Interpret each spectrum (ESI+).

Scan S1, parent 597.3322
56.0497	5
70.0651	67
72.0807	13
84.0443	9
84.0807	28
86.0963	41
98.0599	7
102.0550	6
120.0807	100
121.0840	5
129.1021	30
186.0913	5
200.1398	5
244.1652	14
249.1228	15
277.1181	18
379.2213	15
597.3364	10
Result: By mass alone: 129.1021 C6H13N2O+, 120.0807 C8H10N+, 102.0550 C4H8NO2+, 98.0599 C5H8NO+, 86.0963 C5H12N+, 84.0807 C5H10N+, 84.0443 C4H6NO+, 72.0807 C4H10N+, 70.0651 C4H8N+. Tentative formulas, best first: C37H45N2O5+ 0.10. Elutes at 4.1 min.

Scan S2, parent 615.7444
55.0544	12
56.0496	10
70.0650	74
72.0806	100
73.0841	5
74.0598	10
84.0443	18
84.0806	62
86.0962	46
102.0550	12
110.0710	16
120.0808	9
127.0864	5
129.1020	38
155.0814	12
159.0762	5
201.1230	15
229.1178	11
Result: By mass alone: 155.0814 C7H11N2O2+, 129.1020 C6H13N2O+, 120.0808 C8H10N+, 110.0710 C5H8N3+, 102.0550 C4H8NO2+, 86.0962 C5H12N+, 84.0806 C5H10N+, 84.0443 C4H6NO+, 74.0598 C3H8NO+, 72.0806 C4H10N+, 70.0650 C4H8N+, 56.0496 C3H6N+, 55.0544 C4H7+. Elutes at 4.2 min.

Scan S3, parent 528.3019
70.0651	100	C4H8N+
86.0962	24	C5H12N+
91.0630	6
120.0811	5	C8H10N+
141.1020	15	C7H13N2O+
169.0968	16	C8H13N2O2+
201.1235	4	C9H17N2O3+
300.1910	33	C14H26N3O4+
Result: Ion C24H42N5O8+, likely [M+H]+ of C24H41N5O8; structure open. Confidence 0.87. Elutes at 4.4 min.

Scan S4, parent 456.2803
70.0650	100	C4H8N+
72.0807	66	C4H10N+
86.0961	20	C5H12N+
125.0706	35	C6H9N2O+
146.1172	14	C7H16NO2+
169.1334	14	C9H17N2O+
184.1078	7	C8H14N3O2+
195.0764	17	C9H11N2O3+
197.1283	5	C10H17N2O2+
206.1292	24	C11H16N3O+
212.1031	19	C9H14N3O3+
245.1853	12	C12H25N2O3+
252.1339	20	C12H18N3O3+
294.1436	20	C14H20N3O4+
311.1702	31	C14H23N4O4+
320.1972	6	C17H26N3O3+
422.2268	8
456.2784	16	C21H38N5O6+ (precursor)
Result: Ion formula probably C21H38N5O6+. Confidence 0.54. Elutes at 4.4 min.

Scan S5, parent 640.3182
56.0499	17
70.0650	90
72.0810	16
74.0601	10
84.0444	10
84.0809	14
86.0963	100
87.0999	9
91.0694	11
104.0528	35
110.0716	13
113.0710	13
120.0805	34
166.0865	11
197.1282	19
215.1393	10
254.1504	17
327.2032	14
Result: Ion formula probably C29H47N6O8S+. The selected precursor is its M+1 isotope peak. Confidence 0.73. Elutes at 4.4 min.

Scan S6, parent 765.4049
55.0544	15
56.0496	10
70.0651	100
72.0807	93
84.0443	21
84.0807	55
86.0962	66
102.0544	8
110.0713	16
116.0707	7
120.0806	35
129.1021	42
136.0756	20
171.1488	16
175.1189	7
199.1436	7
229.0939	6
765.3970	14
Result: By mass alone: 171.1488 C9H19N2O+, 136.0756 C8H10NO+, 129.1021 C6H13N2O+, 120.0806 C8H10N+, 116.0707 C5H10NO2+, 110.0713 C5H8N3+, 102.0544 C4H8NO2+, 86.0962 C5H12N+, 84.0807 C5H10N+, 84.0443 C4H6NO+, 72.0807 C4H10N+, 70.0651 C4H8N+, 56.0496 C3H6N+, 55.0544 C4H7+. Elutes at 4.4 min.

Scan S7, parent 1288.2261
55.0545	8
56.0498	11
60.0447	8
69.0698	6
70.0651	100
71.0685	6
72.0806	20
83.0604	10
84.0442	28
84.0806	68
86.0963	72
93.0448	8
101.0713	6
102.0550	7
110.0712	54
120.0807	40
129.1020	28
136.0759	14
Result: By mass alone: 136.0759 C8H10NO+, 129.1020 C6H13N2O+, 120.0807 C8H10N+, 110.0712 C5H8N3+, 102.0550 C4H8NO2+, 101.0713 C4H9N2O+, 93.0448 C5H5N2+, 86.0963 C5H12N+, 84.0806 C5H10N+, 84.0442 C4H6NO+, 83.0604 C4H7N2+, 72.0806 C4H10N+, 70.0651 C4H8N+, 69.0698 C5H9+, 60.0447 C2H6NO+, 56.0498 C3H6N+, 55.0545 C4H7+. Elutes at 4.7 min.

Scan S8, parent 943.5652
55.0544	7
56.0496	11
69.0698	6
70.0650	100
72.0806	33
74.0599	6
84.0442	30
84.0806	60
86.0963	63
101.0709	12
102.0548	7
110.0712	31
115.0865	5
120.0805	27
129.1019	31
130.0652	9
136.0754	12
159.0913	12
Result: By mass alone: 159.0913 C10H11N2+, 136.0754 C8H10NO+, 130.0652 C9H8N+, 129.1019 C6H13N2O+, 120.0805 C8H10N+, 110.0712 C5H8N3+, 102.0548 C4H8NO2+, 101.0709 C4H9N2O+, 86.0963 C5H12N+, 84.0806 C5H10N+, 84.0442 C4H6NO+, 74.0599 C3H8NO+, 72.0806 C4H10N+, 70.0650 C4H8N+, 69.0698 C5H9+, 56.0496 C3H6N+, 55.0544 C4H7+. Elutes at 4.8 min.

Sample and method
Species: Mus musculus
Mass spectrometer: Q Exactive
Material: ileum
Extract: 70% methanol
Dataset: BAAT knockout mouse metabolome
MassIVE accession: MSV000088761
